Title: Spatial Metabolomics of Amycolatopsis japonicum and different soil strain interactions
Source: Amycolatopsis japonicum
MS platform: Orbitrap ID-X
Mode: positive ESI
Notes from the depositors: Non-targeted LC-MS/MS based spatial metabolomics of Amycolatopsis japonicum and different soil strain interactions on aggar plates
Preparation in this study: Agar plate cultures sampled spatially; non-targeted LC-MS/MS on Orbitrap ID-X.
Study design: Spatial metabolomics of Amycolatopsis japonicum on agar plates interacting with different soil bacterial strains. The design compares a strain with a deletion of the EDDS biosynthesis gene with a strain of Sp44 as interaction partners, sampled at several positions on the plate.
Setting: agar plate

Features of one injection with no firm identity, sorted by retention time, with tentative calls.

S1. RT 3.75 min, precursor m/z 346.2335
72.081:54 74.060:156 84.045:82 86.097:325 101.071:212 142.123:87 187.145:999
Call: The ion is C16H32N3O5+.

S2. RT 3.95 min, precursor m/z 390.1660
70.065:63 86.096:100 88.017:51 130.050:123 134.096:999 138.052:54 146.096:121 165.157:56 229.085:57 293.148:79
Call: Formula candidates: C19H24N3O6+ 0.89. The first would be C19H23N3O6 as [M+H]+. Assuming C19H24N3O6+: assigned ions: 293.148 C15H21N2O4+, 229.085 C14H13O3+, 146.096 C10H12N+, 134.096 C9H12N+, 130.050 C5H8NO3+, 86.096 C5H12N+, 70.065 C4H8N+.

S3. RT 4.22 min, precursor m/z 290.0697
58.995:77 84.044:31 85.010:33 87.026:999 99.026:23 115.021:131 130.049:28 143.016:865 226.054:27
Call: Formula candidates: C11H16NO6S+ 0.90. The first would be C11H15NO6S as [M+H]+. Assuming C11H16NO6S+: fragments: 143.016 C6H7O2S+, 115.021 C5H7OS+, 87.026 C4H7S+, 58.995 C2H3S+.

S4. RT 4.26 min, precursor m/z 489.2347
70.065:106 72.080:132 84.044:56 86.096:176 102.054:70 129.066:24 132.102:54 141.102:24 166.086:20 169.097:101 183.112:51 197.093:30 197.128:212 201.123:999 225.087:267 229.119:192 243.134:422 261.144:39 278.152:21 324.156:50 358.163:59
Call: Best ion formula, uncertain: C24H33N4O7+. Confidence 0.81.
Peak formulas, by exact mass: 324.156 C15H22N3O5+; 243.134 C11H19N2O4+; 229.119 C10H17N2O4+; 225.087 C10H13N2O4+; 201.123 C9H17N2O3+; 197.128 C10H17N2O2+; 183.112 C9H15N2O2+; 169.097 C8H13N2O2+; 132.102 C6H14NO2+; 102.054 C4H8NO2+; 86.096 C5H12N+; 84.044 C4H6NO+; 72.080 C4H10N+; 70.065 C4H8N+

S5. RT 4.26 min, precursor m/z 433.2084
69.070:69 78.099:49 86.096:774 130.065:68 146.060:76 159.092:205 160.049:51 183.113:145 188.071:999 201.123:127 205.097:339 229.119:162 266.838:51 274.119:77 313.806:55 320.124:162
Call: Tentatively CCC(C)C(N)C(=O)NC(CC(=O)O)C(=O)NC(Cc1c[nH]c2ccccc12)C(=O)O or a related isomer (C21H28N4O6, [M+H]+). Class: Polypeptides. Confidence 0.62.
Peak formulas, by exact mass: 320.124 C15H18N3O5+; 274.119 C14H16N3O3+; 205.097 C11H13N2O2+; 201.123 C9H17N2O3+; 188.071 C11H10NO2+; 183.113 C9H15N2O2+; 159.092 C10H11N2+; 146.060 C9H8NO+; 130.065 C9H8N+; 86.096 C5H12N+; 69.070 C5H9+
Possible structures for C21H28N4O6 [M+H]+ (probability): 0.62 CCC(C)C(N)C(=O)NC(CC(=O)O)C(=O)NC(Cc1c[nH]c2ccccc12)C(=O)O; 0.38 something else

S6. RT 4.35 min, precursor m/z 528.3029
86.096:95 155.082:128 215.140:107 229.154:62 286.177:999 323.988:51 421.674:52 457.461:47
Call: By mass alone: 155.082 C7H11N2O2+, 86.096 C5H12N+.

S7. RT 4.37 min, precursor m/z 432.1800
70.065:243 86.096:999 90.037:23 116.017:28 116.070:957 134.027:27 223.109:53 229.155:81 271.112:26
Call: By mass alone: 116.070 C5H10NO2+, 86.096 C5H12N+, 70.065 C4H8N+. Commonly read as 86.096 (leucine or isoleucine immonium), 70.065 (proline immonium), though other structures fit.

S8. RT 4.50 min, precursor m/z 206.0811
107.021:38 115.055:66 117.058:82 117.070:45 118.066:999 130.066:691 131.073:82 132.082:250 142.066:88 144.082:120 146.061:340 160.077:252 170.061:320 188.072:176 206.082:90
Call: [M+H]+ of C11H11NO3, probably Indolelactic acid, O=C(O)C(O)Cc1c[nH]c2ccccc12. Class: Indoles and derivatives. A better scan would help confirm this. Confidence 0.83.
Peak formulas, by exact mass: 206.082 C11H12NO3+ precursor; 142.066 C10H8N+; 132.082 C9H10N+ (*Cc1c[nH]c2ccccc12); 130.066 C9H8N+ indolylmethyl (quinolinium); 118.066 C8H8N+ (*c1c[nH]c2ccccc12); 117.070 C9H9+; 115.055 C9H7+
Possible structures for C11H11NO3 [M+H]+ (probability): 0.83 Indolelactic acid, O=C(O)C(O)Cc1c[nH]c2ccccc12; 0.17 something else

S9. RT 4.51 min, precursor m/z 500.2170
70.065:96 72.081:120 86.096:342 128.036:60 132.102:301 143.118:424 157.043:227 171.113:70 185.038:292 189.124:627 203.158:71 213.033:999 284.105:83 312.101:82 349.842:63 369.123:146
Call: By mass alone: 171.113 C8H15N2O2+, 143.118 C7H15N2O+, 132.102 C6H14NO2+, 86.096 C5H12N+, 72.081 C4H10N+, 70.065 C4H8N+. Commonly read as 86.096 (leucine or isoleucine immonium), though other structures fit.

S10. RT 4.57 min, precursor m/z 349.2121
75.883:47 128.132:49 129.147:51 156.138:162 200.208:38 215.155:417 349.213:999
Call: Likely formula C19H28N2O4 ([M+H]+, ion C19H29N2O4+). Confidence 0.74.
Peak formulas, by exact mass: 349.213 C19H29N2O4+ precursor; 215.155 C14H19N2+; 156.138 C9H18NO+

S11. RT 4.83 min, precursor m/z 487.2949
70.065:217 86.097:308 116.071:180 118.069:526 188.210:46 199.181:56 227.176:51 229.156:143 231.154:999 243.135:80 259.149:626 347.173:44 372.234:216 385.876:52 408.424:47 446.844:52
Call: By mass alone: 86.097 C5H12N+, 70.065 C4H8N+. Commonly read as 86.097 (leucine or isoleucine immonium), 70.065 (proline immonium), though other structures fit.

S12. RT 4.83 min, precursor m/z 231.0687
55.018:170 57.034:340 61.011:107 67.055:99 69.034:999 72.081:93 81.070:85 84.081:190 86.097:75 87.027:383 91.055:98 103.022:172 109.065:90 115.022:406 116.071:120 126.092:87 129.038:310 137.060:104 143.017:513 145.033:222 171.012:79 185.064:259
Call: By mass alone: 137.060 C8H9O2+, 109.065 C7H9O+, 91.055 C7H7+, 81.070 C6H9+, 69.034 C4H5O+, 67.055 C5H7+, 57.034 C3H5O+, 55.018 C3H3O+.

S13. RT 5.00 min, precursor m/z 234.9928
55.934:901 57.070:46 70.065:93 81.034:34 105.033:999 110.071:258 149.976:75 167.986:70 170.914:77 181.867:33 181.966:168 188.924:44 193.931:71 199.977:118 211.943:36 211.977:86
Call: Unassigned.

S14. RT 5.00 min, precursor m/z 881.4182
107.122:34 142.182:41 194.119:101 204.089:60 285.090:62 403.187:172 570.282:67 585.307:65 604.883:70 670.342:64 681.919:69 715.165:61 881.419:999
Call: Best ion formula, uncertain: C45H61N4O14+. A better scan would help confirm this. Confidence 0.72.
Peak formulas, by exact mass: 881.419 C45H61N4O14+ precursor; 670.342 C33H52NO13+; 403.187 C21H27N2O6+; 285.090 C20H13O2+; 204.089 C11H12N2O2+•
Possible structures for C45H60N4O14 [M+H]+ (probability): 0.13 precorrin-8X, CC1=C2N=C(CC3(C)N=C(C(CCC(=O)O)=C3C)C(C)C3=NC(C(CC(=O)O)C3(C)CCC(=O)O)C3(C)N=C1C(CCC(=O)O)C3(C)CC(=O)O)C(CCC(=O)O)C2(C)CC(=O)O; 0.05 CC1=C2NC(C)(C3N=C(C(C)C4=NC(C)(CC5=C(CCC(=O)O)C(C)(CC(=O)O)C1=N5)C(C)=C4CCC(=O)O)C(C)(CCC(=O)O)C3CC(=O)O)C(C)(CC(=O)O)C2CCC(=O)O; 0.04 CC1=C2NC(=C(CCC(=O)O)C2(C)CC(=O)O)CC2(C)N=C(C(CCC(=O)O)=C2C)C(C)C2=NC(C(CC(=O)O)C2(C)CCC(=O)O)C2(C)N=C1C(CCC(=O)O)C2(C)CC(=O)O; 0.78 something else

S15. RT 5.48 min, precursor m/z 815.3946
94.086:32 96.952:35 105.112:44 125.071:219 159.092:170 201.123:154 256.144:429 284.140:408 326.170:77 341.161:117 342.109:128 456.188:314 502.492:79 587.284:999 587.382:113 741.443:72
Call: By mass alone: 159.092 C10H11N2+, 125.071 C6H9N2O+. Commonly read as 159.092 (tryptophan immonium), though other structures fit.

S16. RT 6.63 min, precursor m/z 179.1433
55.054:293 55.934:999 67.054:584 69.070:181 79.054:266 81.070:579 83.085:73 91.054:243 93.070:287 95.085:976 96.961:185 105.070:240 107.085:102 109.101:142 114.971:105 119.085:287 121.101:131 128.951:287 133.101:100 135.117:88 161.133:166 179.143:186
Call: Likely formula C12H18O ([M+H]+, ion C12H19O+). Confidence 0.78.
Peak formulas, by exact mass: 179.143 C12H19O+ precursor; 161.133 C12H17+; 135.117 C10H15+; 133.101 C10H13+; 121.101 C9H13+; 119.085 C9H11+; 109.101 C8H13+; 107.085 C8H11+; 105.070 C8H9+; 95.085 C7H11+; 93.070 C7H9+; 91.054 C7H7+; 83.085 C6H11+; 81.070 C6H9+; 79.054 C6H7+; 69.070 C5H9+; 67.054 C5H7+; 55.054 C4H7+

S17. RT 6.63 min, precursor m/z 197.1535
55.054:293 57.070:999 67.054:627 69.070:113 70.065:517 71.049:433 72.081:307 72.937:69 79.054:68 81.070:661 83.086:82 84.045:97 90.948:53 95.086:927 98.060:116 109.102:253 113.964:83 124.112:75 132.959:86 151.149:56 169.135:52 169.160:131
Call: By mass alone: 124.112 C8H14N+, 95.086 C7H11+, 83.086 C6H11+, 81.070 C6H9+, 79.054 C6H7+, 71.049 C4H7O+, 69.070 C5H9+, 67.054 C5H7+, 57.070 C4H9+, 55.054 C4H7+.

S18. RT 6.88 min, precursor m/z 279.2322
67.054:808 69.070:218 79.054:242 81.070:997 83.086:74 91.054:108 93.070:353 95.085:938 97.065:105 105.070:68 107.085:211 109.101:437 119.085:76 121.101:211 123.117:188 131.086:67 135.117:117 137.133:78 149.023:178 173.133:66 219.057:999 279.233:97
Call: The ion is C18H31O2+. Confidence 1.00.
Peak formulas, by exact mass: 279.233 C18H31O2+ precursor; 137.133 C10H17+; 135.117 C10H15+; 131.086 C10H11+; 123.117 C9H15+; 121.101 C9H13+; 119.085 C9H11+; 109.101 C8H13+; 107.085 C8H11+; 105.070 C8H9+; 97.065 C6H9O+; 95.085 C7H11+; 93.070 C7H9+; 91.054 C7H7+; 83.086 C6H11+; 81.070 C6H9+; 79.054 C6H7+; 69.070 C5H9+; 67.054 C5H7+

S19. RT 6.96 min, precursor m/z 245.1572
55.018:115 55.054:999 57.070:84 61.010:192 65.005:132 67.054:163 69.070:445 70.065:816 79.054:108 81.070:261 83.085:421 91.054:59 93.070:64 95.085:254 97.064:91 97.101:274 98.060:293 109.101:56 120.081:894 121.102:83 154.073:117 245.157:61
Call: By mass alone: 109.101 C8H13+, 97.101 C7H13+, 97.064 C6H9O+, 95.085 C7H11+, 83.085 C6H11+, 81.070 C6H9+, 69.070 C5H9+, 67.054 C5H7+, 57.070 C4H9+, 55.054 C4H7+, 55.018 C3H3O+.

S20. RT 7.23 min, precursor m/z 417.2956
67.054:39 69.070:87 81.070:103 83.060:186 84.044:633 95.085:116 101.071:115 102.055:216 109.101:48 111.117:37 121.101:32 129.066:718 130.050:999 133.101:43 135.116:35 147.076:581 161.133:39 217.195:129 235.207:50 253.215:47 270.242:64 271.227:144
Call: Likely formula C21H40N2O6 ([M+H]+, ion C21H41N2O6+). Class: Carboxylic acids and derivatives. Confidence 0.84.
Peak formulas, by exact mass: 271.227 C16H31O3+; 270.242 C16H32NO2+; 253.215 C16H29O2+; 217.195 C16H25+; 147.076 C5H11N2O3+; 133.101 C10H13+; 130.050 C5H8NO3+; 129.066 C5H9N2O2+; 109.101 C8H13+; 102.055 C4H8NO2+; 101.071 C4H9N2O+; 95.085 C7H11+; 84.044 C4H6NO+; 83.060 C4H7N2+; 81.070 C6H9+; 69.070 C5H9+

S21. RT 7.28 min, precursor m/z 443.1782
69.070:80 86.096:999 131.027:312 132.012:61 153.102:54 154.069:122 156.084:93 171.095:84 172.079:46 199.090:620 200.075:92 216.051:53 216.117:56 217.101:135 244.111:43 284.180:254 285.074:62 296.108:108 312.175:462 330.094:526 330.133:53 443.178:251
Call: By mass alone: 153.102 C8H13N2O+, 86.096 C5H12N+, 69.070 C5H9+. Commonly read as 86.096 (leucine or isoleucine immonium), though other structures fit.

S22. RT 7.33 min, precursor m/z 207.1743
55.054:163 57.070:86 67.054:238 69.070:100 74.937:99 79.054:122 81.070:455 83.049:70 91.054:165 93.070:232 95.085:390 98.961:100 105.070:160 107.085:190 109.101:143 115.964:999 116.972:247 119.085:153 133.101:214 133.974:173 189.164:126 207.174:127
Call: The ion is C14H23O+. Confidence 1.00.
Peak formulas, by exact mass: 207.174 C14H23O+ precursor; 189.164 C14H21+; 133.101 C10H13+; 119.085 C9H11+; 109.101 C8H13+; 107.085 C8H11+; 105.070 C8H9+; 95.085 C7H11+; 93.070 C7H9+; 91.054 C7H7+; 83.049 C5H7O+; 81.070 C6H9+; 79.054 C6H7+; 69.070 C5H9+; 67.054 C5H7+; 57.070 C4H9+; 55.054 C4H7+
